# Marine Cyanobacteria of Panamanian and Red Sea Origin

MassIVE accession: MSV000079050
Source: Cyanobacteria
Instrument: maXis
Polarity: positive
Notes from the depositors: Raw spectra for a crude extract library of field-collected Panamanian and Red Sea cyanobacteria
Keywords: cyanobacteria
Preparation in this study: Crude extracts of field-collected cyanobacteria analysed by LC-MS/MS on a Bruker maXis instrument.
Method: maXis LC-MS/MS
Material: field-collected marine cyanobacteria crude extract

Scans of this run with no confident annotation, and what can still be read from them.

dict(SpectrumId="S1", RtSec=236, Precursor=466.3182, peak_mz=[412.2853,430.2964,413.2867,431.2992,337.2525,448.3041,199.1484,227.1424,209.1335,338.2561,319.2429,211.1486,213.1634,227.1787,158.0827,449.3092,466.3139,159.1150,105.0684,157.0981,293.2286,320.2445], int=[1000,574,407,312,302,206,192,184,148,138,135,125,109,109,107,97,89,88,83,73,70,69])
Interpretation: [M+H]+ of C26H43NO6, probably glycocholic acid, CC(CCC(=O)NCC(=O)O)C1CCC2C3C(O)CC4CC(O)CCC4(C)C3CC(O)C12C. Class: Steroids and steroid derivatives.
Possible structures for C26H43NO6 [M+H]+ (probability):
  0.89 glycocholic acid, CC(CCC(=O)NCC(=O)O)C1CCC2C3C(O)CC4CC(O)CCC4(C)C3CC(O)C12C
  0.11 none of these
Fragment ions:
  105.0684 C8H9+
  158.0827 C7H12NO3+ (piece *C(C)CCC(=O)NCC(=O)O)
  159.1150 C12H15+
  199.1484 C15H19+
  209.1335 C16H17+
  211.1486 C16H19+
  213.1634 C16H21+
  227.1424 C16H19O+
  227.1787 C17H23+
  319.2429 C24H31+
  320.2445 C16H34NO5+
  337.2525 C24H33O+
  412.2853 C26H38NO3+ loss of 3 H2O
  430.2964 C26H40NO4+ loss of 2 H2O
  448.3041 C26H42NO5+ loss of H2O
  466.3139 C26H44NO6+ (precursor)

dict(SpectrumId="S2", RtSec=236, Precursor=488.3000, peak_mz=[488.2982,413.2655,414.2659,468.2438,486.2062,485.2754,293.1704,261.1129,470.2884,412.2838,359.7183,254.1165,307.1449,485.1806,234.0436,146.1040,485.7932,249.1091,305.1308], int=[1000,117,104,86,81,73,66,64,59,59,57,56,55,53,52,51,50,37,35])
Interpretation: Best ion formula, uncertain: C26H43NNaO6+. Class: Steroids and steroid derivatives.
Fragment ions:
  249.1091 C12H18NaO4+
  293.1704 C15H26NaO4+
  413.2655 C24H38NaO4+ loss of C2H5NO2
  470.2884 C26H41NNaO5+ loss of H2O
  488.2982 C26H43NNaO6+ (precursor)

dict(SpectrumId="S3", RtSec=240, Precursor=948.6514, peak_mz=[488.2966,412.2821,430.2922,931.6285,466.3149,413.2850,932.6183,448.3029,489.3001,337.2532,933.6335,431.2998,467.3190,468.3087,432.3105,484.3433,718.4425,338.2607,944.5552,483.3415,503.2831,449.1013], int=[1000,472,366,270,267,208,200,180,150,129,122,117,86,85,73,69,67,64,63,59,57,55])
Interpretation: Best ion formula, uncertain: C52H90N3O12+. Another ion of the same compound would help confirm this.
Fragment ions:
  337.2532 C24H33O+
  338.2607 C22H32N3+
  718.4425 C35H64N3O12+
  931.6285 C52H87N2O12+ loss of NH3
  932.6183 C51H86N3O12+ loss of CH4

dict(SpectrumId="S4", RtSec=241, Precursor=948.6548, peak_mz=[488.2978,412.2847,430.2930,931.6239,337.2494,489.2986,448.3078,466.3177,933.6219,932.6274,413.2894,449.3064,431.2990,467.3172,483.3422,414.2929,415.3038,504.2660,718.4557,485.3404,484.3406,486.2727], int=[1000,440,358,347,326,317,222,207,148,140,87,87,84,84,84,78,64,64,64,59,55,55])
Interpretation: Best ion formula, uncertain: C52H90N3O12+. Another ion of the same compound would help confirm this.
Fragment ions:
  448.3078 C26H42NO5+
  931.6239 C52H87N2O12+ loss of NH3

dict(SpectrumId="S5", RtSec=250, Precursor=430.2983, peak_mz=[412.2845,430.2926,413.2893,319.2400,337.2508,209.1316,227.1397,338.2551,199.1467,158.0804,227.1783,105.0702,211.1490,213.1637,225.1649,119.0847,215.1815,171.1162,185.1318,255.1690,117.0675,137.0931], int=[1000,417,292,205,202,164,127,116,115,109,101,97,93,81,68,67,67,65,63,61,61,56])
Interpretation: [M+H-2H2O]+ of C26H43NO6, probably glycocholic acid, CC(CCC(=O)NCC(=O)O)C1CCC2C3C(O)CC4CC(O)CCC4(C)C3CC(O)C12C. Class: Steroids and steroid derivatives.
Possible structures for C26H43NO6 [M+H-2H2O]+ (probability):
  0.73 glycocholic acid, CC(CCC(=O)NCC(=O)O)C1CCC2C3C(O)CC4CC(O)CCC4(C)C3CC(O)C12C
  0.03 CC(CCC(=O)NCC(=O)O)C1CCC2C3(O)CCC4CC(O)CCC4(C)C3CC(O)C12C
  0.24 none of these
Fragment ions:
  105.0702 C8H9+
  119.0847 C9H11+
  158.0804 C7H12NO3+ (piece *C(C)CCC(=O)NCC(=O)O)
  171.1162 C13H15+
  185.1318 C14H17+
  199.1467 C15H19+
  209.1316 C16H17+
  211.1490 C16H19+
  213.1637 C16H21+
  215.1815 C16H23+
  225.1649 C17H21+
  227.1783 C17H23+
  319.2400 C24H31+
  337.2508 C24H33O+ loss of C2H7NO3
  412.2845 C26H38NO3+ loss of H2O
  430.2926 C26H40NO4+ (precursor)

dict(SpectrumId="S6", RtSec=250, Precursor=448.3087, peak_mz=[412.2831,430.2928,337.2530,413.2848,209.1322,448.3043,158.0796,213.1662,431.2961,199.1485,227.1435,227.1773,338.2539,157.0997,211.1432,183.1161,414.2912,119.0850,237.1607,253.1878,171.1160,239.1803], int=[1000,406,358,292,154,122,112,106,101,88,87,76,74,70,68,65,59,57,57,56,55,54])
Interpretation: Tentatively glycocholic acid, CC(CCC(=O)NCC(=O)O)C1CCC2C3C(O)CC4CC(O)CCC4(C)C3CC(O)C12C (C26H43NO6, [M+H-H2O]+). Class: Steroids and steroid derivatives.
Possible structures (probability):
  0.62 glycocholic acid, CC(CCC(=O)NCC(=O)O)C1CCC2C3C(O)CC4CC(O)CCC4(C)C3CC(O)C12C as [M+H-H2O]+
  0.07 7-oxo-glycolithocholate, CC(CCC(=O)NCC(=O)O)C1CCC2C3C(=O)CC4CC(O)CCC4(C)C3CCC12C as [M+H]+
  0.31 none of these
Fragment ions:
  119.0850 C9H11+
  157.0997 C12H13+
  158.0796 C7H12NO3+
  171.1160 C13H15+
  183.1161 C14H15+
  199.1485 C15H19+
  209.1322 C16H17+
  213.1662 C16H21+
  227.1435 C16H19O+
  227.1773 C17H23+
  239.1803 C18H23+
  337.2530 C24H33O+
  412.2831 C26H38NO3+ loss of 2 H2O
  430.2928 C26H40NO4+ loss of H2O
  448.3043 C26H42NO5+ (precursor)

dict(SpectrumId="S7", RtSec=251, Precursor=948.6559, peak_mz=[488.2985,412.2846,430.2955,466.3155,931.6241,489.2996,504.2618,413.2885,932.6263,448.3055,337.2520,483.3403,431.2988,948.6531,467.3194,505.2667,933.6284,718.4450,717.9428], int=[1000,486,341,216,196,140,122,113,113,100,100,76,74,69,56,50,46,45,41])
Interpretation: [2M+NH4]+ of C26H43NO6; probably glycocholic acid, CC(CCC(=O)NCC(=O)O)C1CCC2C3C(O)CC4CC(O)CCC4(C)C3CC(O)C12C or a near isomer. Another ion of the same compound would help confirm this.
Fragment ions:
  931.6241 C52H87N2O12+ loss of NH3
  932.6263 C51H86N3O12+ loss of CH4
  948.6531 C52H90N3O12+ (precursor)

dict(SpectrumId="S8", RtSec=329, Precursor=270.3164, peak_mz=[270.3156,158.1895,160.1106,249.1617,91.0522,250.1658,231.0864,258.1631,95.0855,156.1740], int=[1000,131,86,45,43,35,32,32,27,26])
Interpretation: Best ion formula, uncertain: C18H40N+.

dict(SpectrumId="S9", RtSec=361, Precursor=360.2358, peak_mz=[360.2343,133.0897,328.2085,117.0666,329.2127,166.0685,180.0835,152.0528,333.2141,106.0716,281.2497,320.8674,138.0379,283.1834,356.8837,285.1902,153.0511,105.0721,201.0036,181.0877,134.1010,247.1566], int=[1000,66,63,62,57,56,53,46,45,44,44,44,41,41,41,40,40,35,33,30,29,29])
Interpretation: Ion C22H34NOS+, likely [M+H]+ of C22H33NOS; structure open.

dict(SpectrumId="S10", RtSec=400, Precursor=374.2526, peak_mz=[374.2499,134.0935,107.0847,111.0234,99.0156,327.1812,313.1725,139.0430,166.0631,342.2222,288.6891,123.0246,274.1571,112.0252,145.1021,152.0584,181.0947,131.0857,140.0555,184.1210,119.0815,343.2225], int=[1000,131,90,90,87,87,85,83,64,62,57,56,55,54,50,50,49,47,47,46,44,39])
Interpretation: Best ion formula, uncertain: C23H36NOS+.

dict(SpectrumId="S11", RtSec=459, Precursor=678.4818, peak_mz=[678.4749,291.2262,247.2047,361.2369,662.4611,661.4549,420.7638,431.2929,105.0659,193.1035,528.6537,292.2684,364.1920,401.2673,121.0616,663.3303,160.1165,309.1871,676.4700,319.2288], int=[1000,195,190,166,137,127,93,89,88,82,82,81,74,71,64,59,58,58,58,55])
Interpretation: Best ion formula, uncertain: C35H68NO11+. This scan alone may not settle the call.
Fragment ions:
  193.1035 C15H13+
  247.2047 C17H27O+
  309.1871 C21H25O2+
  319.2288 C20H31O3+
  361.2369 C22H33O4+
  364.1920 C23H26NO3+
  661.4549 C35H65O11+ loss of NH3

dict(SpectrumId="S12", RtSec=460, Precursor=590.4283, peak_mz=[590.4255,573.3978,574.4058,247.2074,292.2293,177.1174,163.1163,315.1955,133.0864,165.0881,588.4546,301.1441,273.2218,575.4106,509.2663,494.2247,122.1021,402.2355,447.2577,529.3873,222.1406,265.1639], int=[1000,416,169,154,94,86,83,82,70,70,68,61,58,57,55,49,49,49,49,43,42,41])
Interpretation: Best ion formula, uncertain: C31H60NO9+. This scan alone may not settle the call.
Fragment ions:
  247.2074 C17H27O+
  265.1639 C12H25O6+
  273.2218 C19H29O+
  292.2293 C18H30NO2+
  301.1441 C18H21O4+
  315.1955 C20H27O3+
  447.2577 C22H39O9+
  573.3978 C31H57O9+ loss of NH3
  590.4255 C31H60NO9+ (precursor)

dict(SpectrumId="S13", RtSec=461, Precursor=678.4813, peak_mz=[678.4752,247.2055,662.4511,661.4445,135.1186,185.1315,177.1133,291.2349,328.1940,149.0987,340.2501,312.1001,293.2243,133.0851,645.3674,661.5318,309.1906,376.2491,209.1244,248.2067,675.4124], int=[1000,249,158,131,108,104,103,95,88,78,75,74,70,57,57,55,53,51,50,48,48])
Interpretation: Best ion formula, uncertain: C35H68NO11+.
Fragment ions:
  133.0851 C6H13O3+
  135.1186 C10H15+
  177.1133 C8H17O4+
  185.1315 C14H17+
  247.2055 C17H27O+
  291.2349 C19H31O2+
  293.2243 C22H29+
  309.1906 C14H29O7+
  340.2501 C19H34NO4+
  661.4445 C35H65O11+ loss of NH3
  662.4511 C34H64NO11+ loss of CH4
  678.4752 C35H68NO11+ (precursor)

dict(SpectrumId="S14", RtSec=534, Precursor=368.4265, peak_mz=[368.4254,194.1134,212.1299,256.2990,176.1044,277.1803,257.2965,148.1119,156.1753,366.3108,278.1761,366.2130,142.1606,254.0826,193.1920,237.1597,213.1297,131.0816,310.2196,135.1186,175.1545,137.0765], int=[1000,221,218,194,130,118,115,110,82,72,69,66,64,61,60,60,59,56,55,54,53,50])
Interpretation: Best ion formula, uncertain: C25H54N+.

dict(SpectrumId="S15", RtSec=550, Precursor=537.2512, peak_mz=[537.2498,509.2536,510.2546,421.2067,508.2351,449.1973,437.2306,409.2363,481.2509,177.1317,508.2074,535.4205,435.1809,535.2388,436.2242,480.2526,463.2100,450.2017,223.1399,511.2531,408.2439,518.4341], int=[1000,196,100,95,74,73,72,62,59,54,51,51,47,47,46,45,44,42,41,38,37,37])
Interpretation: Best ion formula, uncertain: C32H33N4O4+. This scan alone may not settle the call.
Fragment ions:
  223.1399 C7H19N4O4+
  408.2439 C28H30N3+
  421.2067 C27H25N4O+
  435.1809 C27H23N4O2+
  449.1973 C28H25N4O2+ loss of C4H8O2
  463.2100 C29H27N4O2+ loss of C3H6O2
  481.2509 C31H33N2O3+ loss of CN2O
  509.2536 C31H33N4O3+ loss of CO
  537.2498 C32H33N4O4+ (precursor)

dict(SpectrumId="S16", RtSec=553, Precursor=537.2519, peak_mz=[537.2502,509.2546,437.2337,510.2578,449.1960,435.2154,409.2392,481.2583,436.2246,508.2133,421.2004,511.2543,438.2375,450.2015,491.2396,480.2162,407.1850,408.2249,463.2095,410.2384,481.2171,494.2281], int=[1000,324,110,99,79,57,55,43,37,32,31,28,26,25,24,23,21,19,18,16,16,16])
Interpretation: Best ion formula, uncertain: C32H33N4O4+.
Fragment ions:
  407.1850 C26H23N4O+
  421.2004 C27H25N4O+
  437.2337 C28H29N4O+
  449.1960 C28H25N4O2+ loss of C4H8O2
  463.2095 C29H27N4O2+ loss of C3H6O2
  480.2162 C31H30NO4+ loss of CH3N3
  481.2171 C30H29N2O4+ loss of C2H4N2
  481.2583 C30H33N4O2+ loss of C2O2
  491.2396 C31H31N4O2+ loss of CH2O2
  509.2546 C31H33N4O3+ loss of CO
  537.2502 C32H33N4O4+ (precursor)

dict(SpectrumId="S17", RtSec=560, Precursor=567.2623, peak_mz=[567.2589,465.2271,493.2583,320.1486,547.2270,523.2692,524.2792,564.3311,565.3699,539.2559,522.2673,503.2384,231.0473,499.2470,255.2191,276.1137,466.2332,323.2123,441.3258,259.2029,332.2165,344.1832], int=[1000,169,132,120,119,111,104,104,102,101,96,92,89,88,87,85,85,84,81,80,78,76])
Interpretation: Ion C33H35N4O5+, likely [M+H]+ of C33H34N4O5; structure open. Class: Tetrapyrroles and derivatives. This scan alone may not settle the call.
Fragment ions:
  276.1137 C17H14N3O+
  320.1486 C17H22NO5+
  323.2123 C21H27N2O+
  344.1832 C20H26NO4+
  465.2271 C29H29N4O2+
  493.2583 C31H33N4O2+ loss of C2H2O3
  523.2692 C32H35N4O3+ loss of CO2
  567.2589 C33H35N4O5+ (precursor)

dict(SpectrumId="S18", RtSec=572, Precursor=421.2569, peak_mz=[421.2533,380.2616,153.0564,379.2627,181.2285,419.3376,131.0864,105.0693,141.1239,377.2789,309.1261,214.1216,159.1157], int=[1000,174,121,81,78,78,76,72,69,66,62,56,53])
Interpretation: Best ion formula, uncertain: C25H35F2O3+. This scan alone may not settle the call.

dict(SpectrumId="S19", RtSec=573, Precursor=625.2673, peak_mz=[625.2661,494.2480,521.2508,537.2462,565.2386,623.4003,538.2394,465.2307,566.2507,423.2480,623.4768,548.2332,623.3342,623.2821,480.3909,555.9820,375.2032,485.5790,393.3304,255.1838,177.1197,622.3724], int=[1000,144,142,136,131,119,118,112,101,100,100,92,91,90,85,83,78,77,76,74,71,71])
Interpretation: Best ion formula, uncertain: C32H42NaO11+. This scan alone may not settle the call.

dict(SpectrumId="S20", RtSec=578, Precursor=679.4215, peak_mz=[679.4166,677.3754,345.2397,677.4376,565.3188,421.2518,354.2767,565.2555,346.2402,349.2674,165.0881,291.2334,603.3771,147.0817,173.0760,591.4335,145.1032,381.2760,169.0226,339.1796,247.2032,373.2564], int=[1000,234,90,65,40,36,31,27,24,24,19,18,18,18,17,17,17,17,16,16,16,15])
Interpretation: Best ion formula, uncertain: C39H60NaO8+. Another ion of the same compound would help confirm this.

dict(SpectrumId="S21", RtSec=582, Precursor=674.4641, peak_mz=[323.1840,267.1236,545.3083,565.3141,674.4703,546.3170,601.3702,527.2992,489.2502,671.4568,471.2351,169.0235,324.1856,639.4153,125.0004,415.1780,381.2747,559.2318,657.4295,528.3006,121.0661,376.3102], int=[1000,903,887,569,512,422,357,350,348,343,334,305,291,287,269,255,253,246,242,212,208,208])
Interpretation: Best ion formula, uncertain: C39H64NO8+. This scan alone may not settle the call.
Fragment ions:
  121.0661 C8H9O+
  267.1236 C14H19O5+
  323.1840 C18H27O5+
  376.3102 C20H42NO5+
  381.2747 C26H37O2+
  489.2502 C27H37O8+
  545.3083 C31H45O8+
  601.3702 C35H53O8+ loss of C4H11N
  657.4295 C39H61O8+ loss of NH3
  674.4703 C39H64NO8+ (precursor)

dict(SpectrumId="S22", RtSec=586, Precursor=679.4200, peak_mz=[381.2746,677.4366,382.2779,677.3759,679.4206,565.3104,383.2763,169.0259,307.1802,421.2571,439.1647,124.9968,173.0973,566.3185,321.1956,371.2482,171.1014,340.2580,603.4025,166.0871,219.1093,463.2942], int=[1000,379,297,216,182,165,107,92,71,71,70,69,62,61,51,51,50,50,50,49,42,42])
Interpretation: Ion C39H60NaO8+, likely [M+Na]+ of C39H60O8; structure open. Another ion of the same compound would help confirm this.
Fragment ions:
  169.0259 C9H6NaO2+
  171.1014 C9H15O3+
  173.0973 C12H13O+
  565.3104 C32H46NaO7+
  679.4206 C39H60NaO8+ (precursor)
